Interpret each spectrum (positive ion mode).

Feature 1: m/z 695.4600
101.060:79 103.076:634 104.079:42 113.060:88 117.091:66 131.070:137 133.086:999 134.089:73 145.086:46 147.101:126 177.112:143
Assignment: Ion formula probably C31H68NO15+. What was isolated is the M+1 isotope of that ion. (p = 0.70). RT = 562 s

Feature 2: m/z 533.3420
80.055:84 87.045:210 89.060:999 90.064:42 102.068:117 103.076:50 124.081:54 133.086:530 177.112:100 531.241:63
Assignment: By mass alone: 89.060 C4H9O2+, 87.045 C4H7O2+. Often a marker: 89.060 (polyethylene glycol unit); isomers are possible. RT = 563 s

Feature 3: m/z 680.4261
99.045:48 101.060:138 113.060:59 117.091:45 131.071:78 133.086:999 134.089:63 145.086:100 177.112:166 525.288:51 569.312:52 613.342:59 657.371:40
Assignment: By mass alone: 113.060 C6H9O2+, 101.060 C5H9O2+. RT = 564 s

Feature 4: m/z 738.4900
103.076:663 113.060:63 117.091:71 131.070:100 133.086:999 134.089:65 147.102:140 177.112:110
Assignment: By mass alone: 117.091 C6H13O2+, 113.060 C6H9O2+, 103.076 C5H11O2+. RT = 565 s

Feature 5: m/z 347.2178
58.042:52 59.050:718[C3H7O+] 73.029:333[C3H5O2+] 80.055:266 87.045:102[C4H7O2+] 89.060:999[C4H9O2+] 90.064:42 102.068:151 102.092:429[C5H12NO+] 103.076:356[C5H11O2+] 103.095:156 107.071:40[C4H11O3+] 123.117:66[C9H15+] 124.081:44 124.120:51 133.086:361 177.112:43[C8H17O4+] 345.246:102
Assignment: Ion formula probably C16H31N2O6+. (p = 0.58). RT = 565 s

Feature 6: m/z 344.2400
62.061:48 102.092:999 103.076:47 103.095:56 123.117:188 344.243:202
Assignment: By mass alone: 123.117 C9H15+, 102.092 C5H12NO+. RT = 565 s

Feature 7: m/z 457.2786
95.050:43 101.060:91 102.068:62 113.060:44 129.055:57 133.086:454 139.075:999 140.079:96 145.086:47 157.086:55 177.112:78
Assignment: By mass alone: 101.060 C5H9O2+. Ranked ion formulas (unconfirmed): C24H41O8+, score 0.16; C22H42NaO8+, score 0.11. RT = 566 s

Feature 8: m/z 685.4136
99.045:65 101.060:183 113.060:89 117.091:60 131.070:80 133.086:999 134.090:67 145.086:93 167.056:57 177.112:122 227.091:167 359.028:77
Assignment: By mass alone: 117.091 C6H13O2+, 113.060 C6H9O2+, 101.060 C5H9O2+, 99.045 C5H7O2+. RT = 566 s

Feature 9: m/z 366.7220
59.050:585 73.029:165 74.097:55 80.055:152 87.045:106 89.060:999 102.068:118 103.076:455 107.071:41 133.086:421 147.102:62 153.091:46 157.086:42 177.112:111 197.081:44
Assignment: By mass alone: 103.076 C5H11O2+, 89.060 C4H9O2+, 87.045 C4H7O2+, 74.097 C4H12N+, 73.029 C3H5O2+, 59.050 C3H7O+. Often a marker: 89.060 (polyethylene glycol unit); isomers are possible. RT = 567 s

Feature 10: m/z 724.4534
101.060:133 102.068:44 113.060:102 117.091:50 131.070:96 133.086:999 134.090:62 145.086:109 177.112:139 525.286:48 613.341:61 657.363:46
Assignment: By mass alone: 113.060 C6H9O2+, 101.060 C5H9O2+. RT = 568 s

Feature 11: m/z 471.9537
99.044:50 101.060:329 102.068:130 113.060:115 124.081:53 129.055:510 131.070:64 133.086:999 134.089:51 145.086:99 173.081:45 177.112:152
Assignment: By mass alone: 113.060 C6H9O2+, 101.060 C5H9O2+. RT = 568 s

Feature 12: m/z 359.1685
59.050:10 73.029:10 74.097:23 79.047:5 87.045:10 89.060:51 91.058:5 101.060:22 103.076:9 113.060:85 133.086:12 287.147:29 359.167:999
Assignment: By mass alone: 113.060 C6H9O2+, 101.060 C5H9O2+, 89.060 C4H9O2+, 87.045 C4H7O2+, 74.097 C4H12N+, 73.029 C3H5O2+, 59.050 C3H7O+. Often a marker: 89.060 (polyethylene glycol unit); isomers are possible. RT = 570 s

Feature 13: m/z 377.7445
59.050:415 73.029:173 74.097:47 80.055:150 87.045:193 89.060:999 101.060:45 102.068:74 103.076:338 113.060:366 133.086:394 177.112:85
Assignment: By mass alone: 113.060 C6H9O2+, 103.076 C5H11O2+, 89.060 C4H9O2+, 87.045 C4H7O2+, 73.029 C3H5O2+, 59.050 C3H7O+. Often a marker: 89.060 (polyethylene glycol unit); isomers are possible. RT = 571 s

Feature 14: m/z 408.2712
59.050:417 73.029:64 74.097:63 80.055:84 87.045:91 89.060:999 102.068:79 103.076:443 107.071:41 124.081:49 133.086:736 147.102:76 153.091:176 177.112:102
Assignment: By mass alone: 103.076 C5H11O2+, 89.060 C4H9O2+, 87.045 C4H7O2+, 74.097 C4H12N+, 73.029 C3H5O2+, 59.050 C3H7O+. Often a marker: 89.060 (polyethylene glycol unit); isomers are possible. RT = 572 s

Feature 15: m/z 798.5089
59.050:779[C3H7O+] 73.029:54[C3H5O2+] 73.066:60[C4H9O+] 74.097:89 87.045:250[C4H7O2+] 89.060:999[C4H9O2+] 90.064:58 103.076:530[C5H11O2+] 131.070:46[C6H11O3+] 133.086:280 147.102:45[C7H15O3+]
Assignment: Ion C35H76NO18+, likely [M+NH4]+ of C35H72O18; structure open. Class: Organooxygen compounds. (p = 0.89). RT = 572 s.
Candidates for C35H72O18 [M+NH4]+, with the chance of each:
  0.48 COCCOCCOCCOCCOCCOCCOCCOCCOCCOCCOCCOCCOCCOCCOCCOCCOCCO
  0.04 COCCOCCOCCOCCOCC(COCCOCCOCCOCCOC)(COCCOCCOCCOCCOC)COCC(O)CO
  0.48 something else

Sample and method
Sample origin: Theonella swinhoei
Acquired on: Q Exactive
Strain: yellow chemotype
Project: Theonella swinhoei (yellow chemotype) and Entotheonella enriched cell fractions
